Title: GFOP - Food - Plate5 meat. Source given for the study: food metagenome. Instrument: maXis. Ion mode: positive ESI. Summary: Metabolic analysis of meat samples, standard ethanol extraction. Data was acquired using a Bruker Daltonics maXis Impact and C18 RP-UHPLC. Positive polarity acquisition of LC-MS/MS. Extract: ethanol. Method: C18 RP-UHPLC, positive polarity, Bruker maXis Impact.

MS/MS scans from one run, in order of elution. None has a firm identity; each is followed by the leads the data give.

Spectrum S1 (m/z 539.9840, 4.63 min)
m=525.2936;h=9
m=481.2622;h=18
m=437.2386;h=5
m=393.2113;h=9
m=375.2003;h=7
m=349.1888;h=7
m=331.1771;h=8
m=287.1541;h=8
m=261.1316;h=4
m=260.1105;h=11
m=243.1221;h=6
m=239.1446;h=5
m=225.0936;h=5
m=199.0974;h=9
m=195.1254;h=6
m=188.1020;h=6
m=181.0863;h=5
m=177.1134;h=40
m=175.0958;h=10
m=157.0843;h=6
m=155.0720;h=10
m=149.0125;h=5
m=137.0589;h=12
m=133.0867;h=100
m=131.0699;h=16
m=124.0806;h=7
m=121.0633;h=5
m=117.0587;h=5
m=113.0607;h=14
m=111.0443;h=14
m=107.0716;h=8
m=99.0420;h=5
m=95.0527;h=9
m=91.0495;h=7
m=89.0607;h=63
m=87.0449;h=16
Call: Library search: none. Formula: undetermined. Small ions: 89.0607 C4H9O2+, 87.0449 C4H7O2+. Possible markers: 89.0607 (polyethylene glycol unit).

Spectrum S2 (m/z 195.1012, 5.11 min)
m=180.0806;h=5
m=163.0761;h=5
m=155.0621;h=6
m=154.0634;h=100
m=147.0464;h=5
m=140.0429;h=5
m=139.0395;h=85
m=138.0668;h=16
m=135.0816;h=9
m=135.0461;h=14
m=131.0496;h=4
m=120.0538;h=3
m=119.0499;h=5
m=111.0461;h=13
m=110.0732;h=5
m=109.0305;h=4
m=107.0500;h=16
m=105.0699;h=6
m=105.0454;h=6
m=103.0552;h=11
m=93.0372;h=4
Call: Ion formula C11H15O3+; adduct and structure open. Class: Phenols. (p = 1.00).
Peak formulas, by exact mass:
103.0552 C8H7+ (C3H8O3 lost)
105.0699 C8H9+ (C3H6O3 lost)
107.0500 C7H7O+ (C4H8O2 lost)
111.0461 C6H7O2+ (C5H8O lost)
119.0499 C8H7O+ (C3H8O2 lost)
135.0461 C8H7O2+ (C3H8O lost)
135.0816 C9H11O+ (C2H4O2 lost)
139.0395 C7H7O3+ (C4H8 lost)
147.0464 C9H7O2+ (C2H8O lost)
163.0761 C10H11O2+ (CH4O lost)

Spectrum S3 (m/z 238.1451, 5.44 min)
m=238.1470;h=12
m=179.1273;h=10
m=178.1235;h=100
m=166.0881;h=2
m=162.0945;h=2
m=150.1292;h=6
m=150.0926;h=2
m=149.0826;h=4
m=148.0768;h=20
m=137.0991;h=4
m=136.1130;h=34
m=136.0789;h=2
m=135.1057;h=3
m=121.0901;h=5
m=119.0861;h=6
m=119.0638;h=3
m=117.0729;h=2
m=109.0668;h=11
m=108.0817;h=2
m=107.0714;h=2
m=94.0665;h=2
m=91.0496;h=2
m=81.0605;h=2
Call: C13H20NO3+; most likely C13H19NO3 as [M+H]+. No structure assigned. (p = 0.85).
Peak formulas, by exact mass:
109.0668 C7H9O+
119.0861 C9H11+
136.1130 C9H14N+
148.0768 C9H10NO+ (C4H10O2 lost)
150.1292 C10H16N+ (C3H4O3 lost)
178.1235 C11H16NO+ (C2H4O2 lost)
238.1470 C13H20NO3+ (precursor)

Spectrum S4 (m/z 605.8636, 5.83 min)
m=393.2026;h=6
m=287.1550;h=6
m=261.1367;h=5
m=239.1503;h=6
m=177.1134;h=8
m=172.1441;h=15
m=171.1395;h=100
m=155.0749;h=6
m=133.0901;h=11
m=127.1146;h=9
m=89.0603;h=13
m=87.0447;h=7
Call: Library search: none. Formula: undetermined. Small ions: 89.0603 C4H9O2+, 87.0447 C4H7O2+.

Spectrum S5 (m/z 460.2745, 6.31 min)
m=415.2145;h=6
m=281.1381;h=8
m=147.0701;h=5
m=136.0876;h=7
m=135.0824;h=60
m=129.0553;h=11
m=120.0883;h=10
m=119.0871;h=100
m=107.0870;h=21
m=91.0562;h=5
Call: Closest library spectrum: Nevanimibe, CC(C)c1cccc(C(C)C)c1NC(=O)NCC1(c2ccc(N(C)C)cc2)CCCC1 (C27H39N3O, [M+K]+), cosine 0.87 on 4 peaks; too weak to name it. Formula: undetermined. Small ions: 107.0870 C8H11+.

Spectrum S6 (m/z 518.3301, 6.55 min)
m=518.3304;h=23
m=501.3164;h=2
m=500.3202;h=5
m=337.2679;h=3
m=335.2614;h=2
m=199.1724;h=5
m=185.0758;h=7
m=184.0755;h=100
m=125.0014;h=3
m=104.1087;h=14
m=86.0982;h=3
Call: C26H49NO7P+; most likely C26H48NO7P as [M+H]+. No structure assigned. Class: Glycerophospholipids. (p = 0.88).
Peak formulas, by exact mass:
104.1087 C5H14NO+
199.1724 C12H23O2+
500.3202 C26H47NO6P+ (H2O lost)
518.3304 C26H49NO7P+ (precursor)

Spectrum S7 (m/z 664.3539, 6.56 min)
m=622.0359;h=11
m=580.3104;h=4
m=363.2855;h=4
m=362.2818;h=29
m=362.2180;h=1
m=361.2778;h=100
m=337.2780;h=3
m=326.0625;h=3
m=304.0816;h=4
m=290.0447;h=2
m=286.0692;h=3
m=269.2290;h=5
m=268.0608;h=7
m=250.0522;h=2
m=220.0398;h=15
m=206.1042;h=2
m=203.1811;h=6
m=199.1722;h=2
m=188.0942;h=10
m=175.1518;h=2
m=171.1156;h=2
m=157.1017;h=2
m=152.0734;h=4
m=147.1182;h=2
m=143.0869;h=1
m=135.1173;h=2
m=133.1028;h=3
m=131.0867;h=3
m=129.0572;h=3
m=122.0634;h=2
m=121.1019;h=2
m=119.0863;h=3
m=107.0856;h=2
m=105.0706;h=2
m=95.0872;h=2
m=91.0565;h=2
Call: C31H55NO12P+; most likely C31H54NO12P as [M+H]+. No structure assigned. (p = 0.88).
Peak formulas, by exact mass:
188.0942 C8H14NO4+
203.1811 C15H23+
269.2290 C20H29+
Structure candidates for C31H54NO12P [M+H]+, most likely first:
CCCCCC=CCC=CCC=CCC=CCCCC(=O)OC(CO)COP(=O)(O)OCCNCC1(O)OCC(O)C(O)C1O (in silico) (0.15)
CCCCCC=CCC=CCC=CCC=CCCCC(=O)OCC(O)COP(=O)(O)OCCNCC1(O)OCC(O)C(O)C1O (in silico) (0.06)
other (0.79)

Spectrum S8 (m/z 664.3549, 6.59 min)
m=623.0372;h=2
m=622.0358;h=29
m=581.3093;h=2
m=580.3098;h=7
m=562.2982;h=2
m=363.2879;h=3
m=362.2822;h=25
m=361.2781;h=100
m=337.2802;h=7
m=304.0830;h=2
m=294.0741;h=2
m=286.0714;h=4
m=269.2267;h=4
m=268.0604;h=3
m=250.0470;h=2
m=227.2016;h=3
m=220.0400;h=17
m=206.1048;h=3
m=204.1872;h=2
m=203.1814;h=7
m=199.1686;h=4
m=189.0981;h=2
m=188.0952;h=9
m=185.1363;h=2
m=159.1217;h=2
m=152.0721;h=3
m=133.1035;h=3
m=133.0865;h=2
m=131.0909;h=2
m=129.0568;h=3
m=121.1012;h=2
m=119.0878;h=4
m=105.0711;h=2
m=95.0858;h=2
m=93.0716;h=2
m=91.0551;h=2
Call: C31H55NO12P+; most likely C31H54NO12P as [M+H]+. No structure assigned. Class: Glycerophospholipids. (p = 0.88).
Peak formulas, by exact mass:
203.1814 C15H23+
269.2267 C20H29+
Structure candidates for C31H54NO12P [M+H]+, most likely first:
CCCCCC=CCC=CCC=CCC=CCCCC(=O)OC(CO)COP(=O)(O)OCCNCC1(O)OCC(O)C(O)C1O (in silico) (0.15)
CCCCCC=CCC=CCC=CCC=CCCCC(=O)OCC(O)COP(=O)(O)OCCNCC1(O)OCC(O)C(O)C1O (in silico) (0.06)
other (0.79)

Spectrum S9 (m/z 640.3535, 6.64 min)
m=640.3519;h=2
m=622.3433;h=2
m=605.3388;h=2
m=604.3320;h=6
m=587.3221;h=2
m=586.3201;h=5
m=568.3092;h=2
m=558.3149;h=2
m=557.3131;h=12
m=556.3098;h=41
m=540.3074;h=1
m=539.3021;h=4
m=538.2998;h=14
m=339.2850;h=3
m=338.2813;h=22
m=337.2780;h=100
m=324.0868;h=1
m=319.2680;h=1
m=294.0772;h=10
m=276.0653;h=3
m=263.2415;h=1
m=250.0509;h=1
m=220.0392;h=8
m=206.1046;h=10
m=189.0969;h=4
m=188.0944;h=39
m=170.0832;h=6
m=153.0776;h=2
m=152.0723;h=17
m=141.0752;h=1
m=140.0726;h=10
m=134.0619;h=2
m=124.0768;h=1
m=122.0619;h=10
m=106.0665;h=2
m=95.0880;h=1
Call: C29H55NO12P+; most likely C29H54NO12P as [M+H]+. No structure assigned. This scan alone may not settle the call. (p = 0.78).
Peak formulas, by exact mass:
122.0619 C7H8NO+
140.0726 C7H10NO2+
152.0723 C8H10NO2+
170.0832 C8H12NO3+
188.0944 C8H14NO4+
206.1046 C8H16NO5+
586.3201 C29H49NO9P+ (3 H2O lost)
640.3519 C29H55NO12P+ (precursor)
Structure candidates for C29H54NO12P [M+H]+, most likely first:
CCCCCC=CCC=CCCCCCCCC(=O)OCC(O)COP(=O)(O)OCCNCC1(O)OCC(O)C(O)C1O (0.32)
CCCCCC=CCC=CCCCCCCCC(=O)OC(CO)COP(=O)(O)OCCNCC1(O)OCC(O)C(O)C1O (0.20)
Hexosyl LPE 18:2, CCCCCC=CCC=CCCCCCCCC(=O)OC(CO)COP(=O)(O)OCCNC1OC(CO)C(O)C(O)C1O (0.04)
other (0.44)

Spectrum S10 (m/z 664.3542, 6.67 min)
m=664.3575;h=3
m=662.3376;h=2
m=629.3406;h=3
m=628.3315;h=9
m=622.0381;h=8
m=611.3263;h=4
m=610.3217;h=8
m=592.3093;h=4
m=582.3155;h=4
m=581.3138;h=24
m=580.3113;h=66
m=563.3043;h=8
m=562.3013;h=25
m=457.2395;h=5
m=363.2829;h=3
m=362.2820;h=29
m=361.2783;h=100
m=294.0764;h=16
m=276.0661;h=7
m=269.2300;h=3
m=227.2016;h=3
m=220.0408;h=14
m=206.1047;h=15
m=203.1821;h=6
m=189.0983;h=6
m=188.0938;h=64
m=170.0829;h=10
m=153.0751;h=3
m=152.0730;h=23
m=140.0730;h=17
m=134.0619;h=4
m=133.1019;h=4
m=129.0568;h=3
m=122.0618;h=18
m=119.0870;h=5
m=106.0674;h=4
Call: C31H55NO12P+; most likely C31H54NO12P as [M+H]+. No structure assigned. (p = 0.81).
Peak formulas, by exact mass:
119.0870 C9H11+
122.0618 C7H8NO+
140.0730 C7H10NO2+
152.0730 C8H10NO2+
170.0829 C8H12NO3+
188.0938 C8H14NO4+
203.1821 C15H23+
206.1047 C8H16NO5+
457.2395 C23H38O7P+
611.3263 C28H52O12P+ (C3H3N lost)
628.3315 C31H51NO10P+ (2 H2O lost)
Structure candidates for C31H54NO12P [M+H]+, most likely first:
CCCCCC=CCC=CCC=CCC=CCCCC(=O)OC(CO)COP(=O)(O)OCCNCC1(O)OCC(O)C(O)C1O (in silico) (0.13)
CCCCCC=CCC=CCC=CCC=CCCCC(=O)OCC(O)COP(=O)(O)OCCNCC1(O)OCC(O)C(O)C1O (in silico) (0.06)
other (0.81)

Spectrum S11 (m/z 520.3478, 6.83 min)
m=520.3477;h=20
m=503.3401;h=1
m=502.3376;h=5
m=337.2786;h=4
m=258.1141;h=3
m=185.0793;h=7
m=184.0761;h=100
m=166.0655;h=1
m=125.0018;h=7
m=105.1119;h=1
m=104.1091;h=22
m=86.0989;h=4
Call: C26H51NO7P+; most likely C26H50NO7P as [M+H]+. No structure assigned. Class: Glycerophospholipids. (p = 0.98).
Peak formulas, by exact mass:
104.1091 C5H14NO+
125.0018 C2H6O4P+
502.3376 C26H49NO6P+ (H2O lost)
520.3477 C26H51NO7P+ (precursor)

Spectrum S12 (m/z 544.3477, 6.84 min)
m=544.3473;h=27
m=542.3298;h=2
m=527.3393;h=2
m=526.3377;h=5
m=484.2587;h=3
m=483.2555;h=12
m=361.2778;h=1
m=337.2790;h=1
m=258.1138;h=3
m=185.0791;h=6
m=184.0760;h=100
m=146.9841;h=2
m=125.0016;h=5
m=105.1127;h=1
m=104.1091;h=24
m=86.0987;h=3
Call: Tentatively the lipid LPC 20:4 (C28H50NO7P, [M+H]+). This scan alone may not settle the call. (p = 0.68).
Peak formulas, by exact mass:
104.1091 C5H14NO+
125.0016 C2H6O4P+
526.3377 C28H49NO6P+ (H2O lost)
544.3473 C28H51NO7P+ (precursor)

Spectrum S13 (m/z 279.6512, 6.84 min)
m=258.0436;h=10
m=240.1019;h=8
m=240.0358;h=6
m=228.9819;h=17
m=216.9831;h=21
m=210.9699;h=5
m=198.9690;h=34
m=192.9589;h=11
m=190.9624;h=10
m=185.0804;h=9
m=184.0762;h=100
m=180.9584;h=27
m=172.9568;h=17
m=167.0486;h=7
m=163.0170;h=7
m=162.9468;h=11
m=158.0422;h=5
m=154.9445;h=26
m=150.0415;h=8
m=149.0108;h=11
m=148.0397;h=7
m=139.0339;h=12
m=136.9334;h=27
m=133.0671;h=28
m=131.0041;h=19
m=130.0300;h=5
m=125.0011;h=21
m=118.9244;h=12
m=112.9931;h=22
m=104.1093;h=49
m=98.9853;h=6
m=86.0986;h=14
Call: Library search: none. Formula: undetermined.

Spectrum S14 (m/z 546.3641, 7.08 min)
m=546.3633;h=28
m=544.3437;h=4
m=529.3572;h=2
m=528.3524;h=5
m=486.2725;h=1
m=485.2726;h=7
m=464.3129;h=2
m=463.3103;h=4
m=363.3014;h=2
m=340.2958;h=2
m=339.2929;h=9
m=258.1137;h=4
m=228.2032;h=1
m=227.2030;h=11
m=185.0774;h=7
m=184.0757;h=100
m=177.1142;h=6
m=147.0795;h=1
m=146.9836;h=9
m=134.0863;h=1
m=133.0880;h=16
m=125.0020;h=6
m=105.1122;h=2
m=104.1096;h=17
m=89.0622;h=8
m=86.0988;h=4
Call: Likely the lipid LPC 20:3 (C28H52NO7P, [M+H]+). (p = 0.70).
Peak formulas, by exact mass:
125.0020 C2H6O4P+
146.9836 C4H4O4P+
227.2030 C14H27O2+
339.2929 C21H39O3+
528.3524 C28H51NO6P+ (H2O lost)
546.3633 C28H53NO7P+ (precursor)

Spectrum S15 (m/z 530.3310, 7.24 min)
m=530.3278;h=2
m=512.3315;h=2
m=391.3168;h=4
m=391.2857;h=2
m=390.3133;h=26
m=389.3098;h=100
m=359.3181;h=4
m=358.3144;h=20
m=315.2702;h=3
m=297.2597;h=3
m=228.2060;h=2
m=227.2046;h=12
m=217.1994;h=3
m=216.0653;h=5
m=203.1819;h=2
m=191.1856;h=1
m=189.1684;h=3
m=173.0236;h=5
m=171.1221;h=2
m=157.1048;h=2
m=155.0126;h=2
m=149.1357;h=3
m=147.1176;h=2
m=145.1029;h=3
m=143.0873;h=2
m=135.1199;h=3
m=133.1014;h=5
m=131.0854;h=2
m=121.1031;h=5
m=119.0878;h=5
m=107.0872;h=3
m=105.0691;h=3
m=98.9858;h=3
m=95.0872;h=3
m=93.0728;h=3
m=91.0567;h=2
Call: Likely the lipid LPE 22:4 (C27H48NO7P, [M+H]+). (p = 0.82).
Peak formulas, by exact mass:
119.0878 C9H11+
121.1031 C9H13+
358.3144 C24H40NO+
389.3098 C25H41O3+
530.3278 C27H49NO7P+ (precursor)

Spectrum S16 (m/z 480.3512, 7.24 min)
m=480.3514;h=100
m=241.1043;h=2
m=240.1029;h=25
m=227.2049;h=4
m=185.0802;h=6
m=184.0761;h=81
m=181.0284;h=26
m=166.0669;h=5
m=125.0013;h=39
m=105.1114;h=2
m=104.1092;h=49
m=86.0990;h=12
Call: Ion formula C24H51NO6P+; adduct and structure open.
